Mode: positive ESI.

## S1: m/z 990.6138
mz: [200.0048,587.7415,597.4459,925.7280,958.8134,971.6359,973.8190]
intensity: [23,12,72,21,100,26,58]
Best ion formula, uncertain: C58H90NO8P2+. Another ion of the same compound would help confirm this. Observed at 13.7 min.

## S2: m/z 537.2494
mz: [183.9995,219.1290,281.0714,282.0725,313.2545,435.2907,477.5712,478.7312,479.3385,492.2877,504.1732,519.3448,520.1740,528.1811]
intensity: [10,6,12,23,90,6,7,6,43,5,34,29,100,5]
Likely siloxane background ion. A better scan would help confirm this. Estimated probability 0.93. Observed at 13.3 min.

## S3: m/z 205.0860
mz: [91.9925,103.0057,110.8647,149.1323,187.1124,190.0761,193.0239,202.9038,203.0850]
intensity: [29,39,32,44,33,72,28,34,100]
Best ion formula, uncertain: C12H13O3+. A better scan would help confirm this. Observed at 12.5 min.

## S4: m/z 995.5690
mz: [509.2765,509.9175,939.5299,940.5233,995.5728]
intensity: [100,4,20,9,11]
label: ["C22H48NaO7P2+",null,null,null,"C58H86NaO8P2+ (precursor)"]
Best ion formula, uncertain: C58H86NaO8P2+. Another ion of the same compound would help confirm this. Estimated probability 0.75. Observed at 12.5 min.

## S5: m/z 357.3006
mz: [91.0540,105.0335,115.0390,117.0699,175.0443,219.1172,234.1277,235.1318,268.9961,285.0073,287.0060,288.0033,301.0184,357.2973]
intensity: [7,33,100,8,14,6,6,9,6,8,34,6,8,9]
Fragments with one fitting formula: 117.0699 C9H9+, 115.0390 C5H7O3+, 91.0540 C7H7+. No confident formula. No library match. Observed at 13.2 min.

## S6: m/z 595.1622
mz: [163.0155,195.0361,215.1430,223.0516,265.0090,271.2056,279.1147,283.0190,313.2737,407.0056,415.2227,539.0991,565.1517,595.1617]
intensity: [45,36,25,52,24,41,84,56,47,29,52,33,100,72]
Precursor loses CH2O to 565.1517, C4H8 to 539.0991. No confident formula. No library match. Observed at 13.2 min.

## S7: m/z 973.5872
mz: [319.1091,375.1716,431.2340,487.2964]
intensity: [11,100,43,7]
label: ["C17H20O4P+","C21H28O4P+",null,null]
Best ion formula, uncertain: C58H87O8P2+. Estimated probability 0.83. Observed at 13.5 min.
Structure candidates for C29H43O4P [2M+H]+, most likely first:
- CC(C)(C)c1cc2c(c(C(C)(C)C)c1)OP(=O)(O)Oc1c(cc(C(C)(C)C)cc1C(C)(C)C)C2 (30%)
- not listed (70%)

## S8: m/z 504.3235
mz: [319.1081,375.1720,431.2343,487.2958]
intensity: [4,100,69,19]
label: [null,"C21H28O4P+ (loss of C8H19N)","C25H36O4P+ (loss of C4H11N)","C29H44O4P+ (loss of NH3)"]
Best ion formula, uncertain: C29H47NO4P+. Estimated probability 0.59. Observed at 12.9 min.
Structure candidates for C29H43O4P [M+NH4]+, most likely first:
- CC(C)(C)c1cc2c(c(C(C)(C)C)c1)OP(=O)(O)Oc1c(cc(C(C)(C)C)cc1C(C)(C)C)C2 (38%)
- not listed (62%)

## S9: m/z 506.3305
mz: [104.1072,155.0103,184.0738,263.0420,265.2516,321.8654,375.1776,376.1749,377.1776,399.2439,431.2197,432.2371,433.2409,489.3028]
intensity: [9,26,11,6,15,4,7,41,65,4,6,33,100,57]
Precursor loses NH3 to 489.3028. Fragments with one fitting formula: 104.1072 C5H14NO+. Candidate ion formulas, none certain: C23H49NNaO9+ (62% of fragment height). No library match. Observed at 13.3 min.

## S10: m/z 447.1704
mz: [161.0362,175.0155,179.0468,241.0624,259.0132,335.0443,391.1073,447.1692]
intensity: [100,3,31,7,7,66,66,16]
Precursor loses C4H8 to 391.1073. Candidate ion formulas, none certain: C20H33O7P2+ (100% of fragment height). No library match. Observed at 13.8 min.

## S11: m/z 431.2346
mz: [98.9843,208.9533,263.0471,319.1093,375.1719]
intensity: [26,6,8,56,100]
Precursor loses C4H8 to 375.1719. Candidate ion formulas, none certain: C25H36O4P+ (86% of fragment height). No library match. Observed at 13.3 min.

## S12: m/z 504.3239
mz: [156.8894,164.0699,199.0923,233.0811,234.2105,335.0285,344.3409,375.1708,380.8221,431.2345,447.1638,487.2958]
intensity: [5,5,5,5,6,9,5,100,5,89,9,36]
label: [null,null,null,null,null,null,null,"C21H28O4P+ (loss of C8H19N)",null,"C25H36O4P+ (loss of C4H11N)",null,"C29H44O4P+ (loss of NH3)"]
Best ion formula, uncertain: C29H47NO4P+. Estimated probability 0.59. Observed at 13.9 min.
Structure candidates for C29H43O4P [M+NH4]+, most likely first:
- CC(C)(C)c1cc2c(c(C(C)(C)C)c1)OP(=O)(O)Oc1c(cc(C(C)(C)C)cc1C(C)(C)C)C2 (37%)
- not listed (63%)

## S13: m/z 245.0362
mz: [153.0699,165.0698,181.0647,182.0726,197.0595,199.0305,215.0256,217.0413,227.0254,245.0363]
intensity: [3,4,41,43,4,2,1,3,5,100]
label: ["C12H9+ (loss of C2HClO2)","C13H9+ (loss of CHClO2)","C13H9O+ (loss of CHClO)","C13H10O+•","C13H9O2+ (loss of CHCl)","C13H8Cl+ (loss of CH2O2)",null,"C13H10ClO+ (loss of CO)","C14H8ClO+ (loss of H2O)","C14H10ClO2+ (precursor)"]
Best ion formula, uncertain: C14H10ClO2+. Estimated probability 0.66. Observed at 13.7 min.

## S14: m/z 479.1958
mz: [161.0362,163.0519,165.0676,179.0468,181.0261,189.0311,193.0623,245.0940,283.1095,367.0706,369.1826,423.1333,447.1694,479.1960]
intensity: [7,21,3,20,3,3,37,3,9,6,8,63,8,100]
label: ["C6H10O3P+","C6H12O3P+","C6H14O3P+","C6H12O4P+","C5H10O5P+","C7H10O4P+","C7H14O4P+","C11H18O4P+","C14H20O4P+ (loss of C7H17O4P)","C13H21O8P2+ (loss of C8H16)","C19H30O5P+ (loss of C2H7O3P)","C17H29O8P2+ (loss of C4H8)","C20H33O7P2+ (loss of CH4O)","C21H37O8P2+ (precursor)"]
Best ion formula, uncertain: C21H37O8P2+. Estimated probability 0.58. Observed at 13.1 min.

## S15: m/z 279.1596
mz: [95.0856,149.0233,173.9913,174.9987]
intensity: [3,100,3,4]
label: [null,"C8H5O3+ (loss of C8H18O)",null,null]
[M+H]+ of C16H22O4; a weak lead is Dibutyl phthalate, CCCCOC(=O)c1ccccc1C(=O)OCCCC or something close to it. Class: Benzene and substituted derivatives. Estimated probability 0.51. Observed at 12.3 min.
Structure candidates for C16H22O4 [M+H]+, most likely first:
- Dibutyl phthalate, CCCCOC(=O)c1ccccc1C(=O)OCCCC (51%)
- Diisobutyl phthalate, CC(C)COC(=O)c1ccccc1C(=O)OCC(C)C (7%)
- MEHP, CCCCC(CC)COC(=O)c1ccccc1C(=O)O (5%)
- not listed (37%)

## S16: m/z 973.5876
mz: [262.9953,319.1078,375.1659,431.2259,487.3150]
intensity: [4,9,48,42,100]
Best ion formula, uncertain: C58H87O8P2+. A better scan would help confirm this. Observed at 12.5 min.

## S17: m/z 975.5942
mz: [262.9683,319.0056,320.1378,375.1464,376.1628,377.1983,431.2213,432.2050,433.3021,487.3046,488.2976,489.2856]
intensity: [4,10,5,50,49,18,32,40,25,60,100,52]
Best ion formula, uncertain: C58H87O8P2+. The selected precursor is its M+2 isotope peak. Observed at 12.5 min.

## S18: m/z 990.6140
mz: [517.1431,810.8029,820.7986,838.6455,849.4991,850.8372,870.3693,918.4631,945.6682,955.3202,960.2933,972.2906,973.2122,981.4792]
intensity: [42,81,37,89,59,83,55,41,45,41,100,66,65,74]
Best ion formula, uncertain: C58H90NO8P2+. Another ion of the same compound would help confirm this. Some main peaks are unassigned, so the spectrum may be mixed. Observed at 12.6 min.

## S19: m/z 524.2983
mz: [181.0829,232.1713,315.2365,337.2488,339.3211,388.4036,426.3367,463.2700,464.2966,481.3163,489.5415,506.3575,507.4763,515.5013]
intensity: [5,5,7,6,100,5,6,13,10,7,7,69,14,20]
The ion is C24H47NO9P+. A better scan would help confirm this. Observed at 12.6 min.

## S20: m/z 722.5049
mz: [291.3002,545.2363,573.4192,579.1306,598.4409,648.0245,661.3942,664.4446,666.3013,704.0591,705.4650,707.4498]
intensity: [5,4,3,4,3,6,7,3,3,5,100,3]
The ion is C37H72NO12+. A better scan would help confirm this. Observed at 14.1 min.

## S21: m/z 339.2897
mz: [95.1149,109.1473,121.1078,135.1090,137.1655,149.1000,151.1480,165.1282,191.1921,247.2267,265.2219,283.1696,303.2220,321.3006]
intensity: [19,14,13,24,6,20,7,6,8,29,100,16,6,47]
Best ion formula, uncertain: C21H39O3+. Observed at 13.1 min.

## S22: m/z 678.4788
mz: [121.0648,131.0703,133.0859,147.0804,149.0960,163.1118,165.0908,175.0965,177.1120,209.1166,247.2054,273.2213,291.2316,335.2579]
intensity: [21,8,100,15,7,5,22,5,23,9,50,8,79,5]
label: ["C8H9O+","C6H11O3+","C6H13O3+","C10H11O+","C10H13O+","C11H15O+","C10H13O2+","C8H15O4+","C8H17O4+","C12H17O3+","C17H27O+","C19H29O+","C19H31O2+","C21H35O3+"]
[M+NH4]+ of C35H64O11; a weak lead is CCCCCCCCCc1ccc(OCCOCCOCCOCCOCCOCCOCCOCCOCCOCCO)cc1 or something close to it. Estimated probability 0.53. Observed at 14.2 min.
Structure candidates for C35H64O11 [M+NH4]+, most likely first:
- CCCCCCCCCc1ccc(OCCOCCOCCOCCOCCOCCOCCOCCOCCOCCO)cc1 (27%)
- CC(C)CC(C)CC(C)c1ccc(OCCOCCOCCOCCOCCOCCOCCOCCOCCOCCO)cc1 (6%)
- CCC(C)CCC(CC)c1ccc(OCCOCCOCCOCCOCCOCCOCCOCCOCCOCCO)cc1 (6%)
- CCCCCCC(C)(C)c1ccc(OCCOCCOCCOCCOCCOCCOCCOCCOCCOCCO)cc1 (4%)
- CC(C)CCCCCCc1ccc(OCCOCCOCCOCCOCCOCCOCCOCCOCCOCCO)cc1 (3%)
- not listed (54%)

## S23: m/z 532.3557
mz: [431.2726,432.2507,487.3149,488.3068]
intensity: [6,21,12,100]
Candidate ion formulas, none certain: C31H51NO4P+ (52% of fragment height). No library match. Observed at 12.3 min.

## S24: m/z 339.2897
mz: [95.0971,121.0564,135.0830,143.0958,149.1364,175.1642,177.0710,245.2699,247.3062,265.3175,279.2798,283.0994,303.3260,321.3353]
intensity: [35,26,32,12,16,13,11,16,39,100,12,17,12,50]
The ion is C21H39O3+. A better scan would help confirm this. Some main peaks are unassigned, so the spectrum may be mixed. Observed at 14.1 min.

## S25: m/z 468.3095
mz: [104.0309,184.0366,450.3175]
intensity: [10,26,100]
The ion is C22H47NO7P+. A better scan would help confirm this. Some main peaks are unassigned, so the spectrum may be mixed. Observed at 12.2 min.

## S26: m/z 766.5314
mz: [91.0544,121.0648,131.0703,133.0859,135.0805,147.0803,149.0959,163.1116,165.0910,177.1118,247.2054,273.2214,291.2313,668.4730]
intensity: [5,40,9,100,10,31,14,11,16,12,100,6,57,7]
label: ["C7H7+","C8H9O+","C6H11O3+","C6H13O3+","C9H11O+","C10H11O+","C10H13O+","C11H15O+","C10H13O2+","C8H17O4+","C17H27O+","C19H29O+","C19H31O2+","C37H66NO9+ (loss of C2H10O4)"]
[M+NH4]+ of C39H72O13; a weak lead is CCCCCCCCCc1ccc(OCCOCCOCCOCCOCCOCCOCCOCCOCCOCCOCCOCCO)cc1 or something close to it. Estimated probability 0.52. Observed at 14.0 min.
Structure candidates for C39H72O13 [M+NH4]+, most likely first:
- CCCCCCCCCc1ccc(OCCOCCOCCOCCOCCOCCOCCOCCOCCOCCOCCOCCO)cc1 (36%)
- CCC(C)CCC(CC)c1ccc(OCCOCCOCCOCCOCCOCCOCCOCCOCCOCCOCCOCCO)cc1 (4%)
- CCCCCCC(C)(C)c1ccc(OCCOCCOCCOCCOCCOCCOCCOCCOCCOCCOCCOCCO)cc1 (3%)
- not listed (57%)

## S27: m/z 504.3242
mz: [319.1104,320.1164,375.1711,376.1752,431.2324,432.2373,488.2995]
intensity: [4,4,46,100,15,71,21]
Best ion formula, uncertain: C29H47NO4P+. A better scan would help confirm this. Some main peaks are unassigned, so the spectrum may be mixed. Observed at 12.2 min.

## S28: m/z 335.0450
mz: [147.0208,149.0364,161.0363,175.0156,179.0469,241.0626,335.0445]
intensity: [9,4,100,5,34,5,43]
Likely metal adduct ion. Estimated probability 0.74. Observed at 14.0 min.

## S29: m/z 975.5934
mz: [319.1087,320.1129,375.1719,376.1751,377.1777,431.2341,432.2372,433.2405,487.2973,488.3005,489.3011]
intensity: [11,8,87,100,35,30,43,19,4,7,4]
Best ion formula, uncertain: C58H87O8P2+. The selected precursor is its M+2 isotope peak. Observed at 13.5 min.

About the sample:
Species: Homo sapiens
Acquired on: LTQ Orbitrap Velos
Extract: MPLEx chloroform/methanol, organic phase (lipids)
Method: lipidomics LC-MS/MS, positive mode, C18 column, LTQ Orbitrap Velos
Treatment: mock infection
Strain: Calu-3
Material: cultured lung cells, lipid extract
Time: 36 h
Project: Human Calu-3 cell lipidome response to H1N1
